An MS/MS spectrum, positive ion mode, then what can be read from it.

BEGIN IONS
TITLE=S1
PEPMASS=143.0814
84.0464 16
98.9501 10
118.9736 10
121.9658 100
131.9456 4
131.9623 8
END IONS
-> Best ion formula, uncertain: C6H11N2O2+. Much of the strong signal is not assigned to this ion. RT 312 s.

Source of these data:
Organism or sample type: Mus musculus
Instrument: maXis
Run details: health: uninfected control; material: heart tissue
Title: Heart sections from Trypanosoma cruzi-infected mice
